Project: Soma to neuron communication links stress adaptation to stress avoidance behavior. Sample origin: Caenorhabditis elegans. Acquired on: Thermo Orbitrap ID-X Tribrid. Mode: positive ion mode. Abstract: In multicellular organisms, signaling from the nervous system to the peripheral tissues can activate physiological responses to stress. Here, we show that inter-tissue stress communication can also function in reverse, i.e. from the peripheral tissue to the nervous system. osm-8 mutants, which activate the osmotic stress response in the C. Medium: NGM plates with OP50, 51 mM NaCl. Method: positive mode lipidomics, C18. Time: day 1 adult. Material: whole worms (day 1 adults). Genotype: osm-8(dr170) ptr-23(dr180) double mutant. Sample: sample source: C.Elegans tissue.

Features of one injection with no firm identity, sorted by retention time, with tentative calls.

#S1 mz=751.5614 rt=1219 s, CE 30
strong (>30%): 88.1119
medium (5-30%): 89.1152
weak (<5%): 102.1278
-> Candidate ion formulas, none certain: C46H75N2O6+ (score 0.08, explains 78%). By mass alone: 88.1119 C5H14N+. The spectrum may be mixed.

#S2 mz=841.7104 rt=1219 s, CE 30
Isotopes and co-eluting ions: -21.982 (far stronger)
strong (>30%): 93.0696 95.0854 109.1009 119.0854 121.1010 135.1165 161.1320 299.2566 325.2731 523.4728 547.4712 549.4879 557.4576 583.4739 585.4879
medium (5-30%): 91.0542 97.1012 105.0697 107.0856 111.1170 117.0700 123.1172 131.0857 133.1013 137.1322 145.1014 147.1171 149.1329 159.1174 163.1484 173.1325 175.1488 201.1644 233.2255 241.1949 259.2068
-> Ion formula probably C53H94NO6+. What was isolated is the M+1 isotope of that ion. Estimated probability 0.70.

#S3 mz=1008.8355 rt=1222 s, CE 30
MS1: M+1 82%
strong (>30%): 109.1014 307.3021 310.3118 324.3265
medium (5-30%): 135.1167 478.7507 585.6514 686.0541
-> By mass alone: 135.1167 C10H15+, 109.1014 C8H13+.

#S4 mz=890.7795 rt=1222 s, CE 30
strong (>30%): 95.0854 [C7H11+] 102.1274 121.1012 [C9H13+] 267.2123 285.2211 [C20H29O+] 325.2764 [C23H35N+•] 588.5037
medium (5-30%): 109.1013 [C8H13+] 201.1648 209.1024 [C8H17O6+] 263.9249 283.2113 286.2258 577.5148 589.5217
-> Ion formula C55H104NO7+; adduct and structure open. Likely class: Glycerolipids. This scan alone may not settle the call. Estimated probability 0.91. The spectrum may be mixed.

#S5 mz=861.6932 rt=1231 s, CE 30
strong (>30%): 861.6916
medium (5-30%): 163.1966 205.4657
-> Ion formula C54H94NaO6+; adduct and structure open. Another ion of the same compound would help confirm this. The spectrum may be mixed.

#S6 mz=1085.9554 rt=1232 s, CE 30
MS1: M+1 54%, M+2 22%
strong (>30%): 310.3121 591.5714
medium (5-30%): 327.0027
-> Ion formula probably C64H130N2O8P+. Much of the strong signal is not assigned to this ion.

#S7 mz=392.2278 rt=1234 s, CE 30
strong (>30%): 149.0232 [C8H5O3+] 150.0266
medium (5-30%): 57.0699 [C4H9+] 71.0855 [C5H11+] 88.1119 167.0341 [C8H7O4+] 168.0374
weak (<5%): 58.0734 58.9099 67.0498 74.0966 225.9283
-> Ion formula probably C18H34NO8+. The call may need more than this one scan. Estimated probability 0.69. The spectrum may be mixed.

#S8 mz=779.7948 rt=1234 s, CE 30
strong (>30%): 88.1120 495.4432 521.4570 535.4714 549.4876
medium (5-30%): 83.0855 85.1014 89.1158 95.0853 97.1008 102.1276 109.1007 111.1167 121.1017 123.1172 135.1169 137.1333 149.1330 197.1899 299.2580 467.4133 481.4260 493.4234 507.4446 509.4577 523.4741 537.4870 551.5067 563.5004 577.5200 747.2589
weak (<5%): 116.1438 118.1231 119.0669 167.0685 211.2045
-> By mass alone: 135.1169 C10H15+, 111.1167 C8H15+, 109.1007 C8H13+, 102.1276 C6H16N+, 97.1008 C7H13+, 95.0853 C7H11+, 88.1120 C5H14N+, 85.1014 C6H13+, 83.0855 C6H11+.

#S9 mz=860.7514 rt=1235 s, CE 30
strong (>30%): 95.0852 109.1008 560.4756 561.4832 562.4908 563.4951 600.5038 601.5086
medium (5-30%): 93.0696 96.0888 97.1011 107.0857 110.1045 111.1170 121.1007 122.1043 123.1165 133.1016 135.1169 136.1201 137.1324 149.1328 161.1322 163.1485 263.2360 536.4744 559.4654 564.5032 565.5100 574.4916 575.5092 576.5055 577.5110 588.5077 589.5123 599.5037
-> By mass alone: 161.1322 C12H17+, 137.1324 C10H17+, 135.1169 C10H15+, 123.1165 C9H15+, 121.1007 C9H13+, 111.1170 C8H15+, 109.1008 C8H13+, 107.0857 C8H11+, 97.1011 C7H13+, 95.0852 C7H11+, 93.0696 C7H9+.

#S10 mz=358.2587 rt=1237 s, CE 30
strong (>30%): 88.1116 [C5H14N+] 102.1273 [C6H16N+]
medium (5-30%): 57.9815 125.0017 314.1057
-> Ion formula probably C19H36NO5+. Estimated probability 0.72.

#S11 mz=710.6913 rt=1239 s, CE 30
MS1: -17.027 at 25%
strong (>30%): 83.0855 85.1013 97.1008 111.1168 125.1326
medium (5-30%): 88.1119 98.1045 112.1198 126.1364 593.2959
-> Candidate ion formulas, none certain: C47H88N3O+ (score 0.36, explains 70%). By mass alone: 125.1326 C9H17+, 111.1168 C8H15+, 97.1008 C7H13+, 88.1119 C5H14N+, 85.1013 C6H13+, 83.0855 C6H11+.

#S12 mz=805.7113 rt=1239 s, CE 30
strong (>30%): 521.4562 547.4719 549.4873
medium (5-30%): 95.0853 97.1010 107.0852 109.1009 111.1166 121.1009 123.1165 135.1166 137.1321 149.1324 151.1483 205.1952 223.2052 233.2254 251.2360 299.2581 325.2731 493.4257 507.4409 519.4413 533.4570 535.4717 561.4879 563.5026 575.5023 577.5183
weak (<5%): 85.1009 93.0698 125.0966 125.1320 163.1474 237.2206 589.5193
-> Ion formula probably C50H94NO6+.

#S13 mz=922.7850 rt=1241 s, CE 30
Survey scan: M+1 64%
strong (>30%): 109.1008 [C8H13+] 121.1010 [C9H13+] 131.0853 [C10H11+] 339.2892 [C21H39O3+] 340.2930 603.5341 [C39H71O4+] 604.5375 605.5408 624.5078 625.5107
medium (5-30%): 97.1010 [C7H13+] 105.0697 [C8H9+] 107.0853 [C8H11+] 110.1044 111.1167 [C8H15+] 117.0695 [C9H9+] 119.0853 [C9H11+] 120.0888 123.1166 [C9H15+] 132.0885 133.1011 [C10H13+] 135.1167 [C10H15+] 145.1011 [C11H13+] 149.1324 [C11H17+] 159.1162 [C12H15+] 173.1317 [C13H17+] 185.1322 [C14H17+] 201.1637 [C15H21+] 202.1670 265.2524 [C18H33O+] 266.2545 267.2106 [C20H27+] 268.2148 285.2225 341.2952 623.5073
-> Ion formula C59H104NO6+; adduct and structure open. Likely class: Glycerolipids. Estimated probability 0.92.

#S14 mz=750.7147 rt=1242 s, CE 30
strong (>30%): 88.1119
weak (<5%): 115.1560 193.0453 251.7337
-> Ion formula probably C51H92NO2+. This scan alone may not settle the call. Estimated probability 0.73. The spectrum may be mixed.

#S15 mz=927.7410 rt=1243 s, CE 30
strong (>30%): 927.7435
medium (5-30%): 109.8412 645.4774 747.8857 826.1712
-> Ion formula probably C59H100NaO6+. Another ion of the same compound would help confirm this. The spectrum may be mixed.
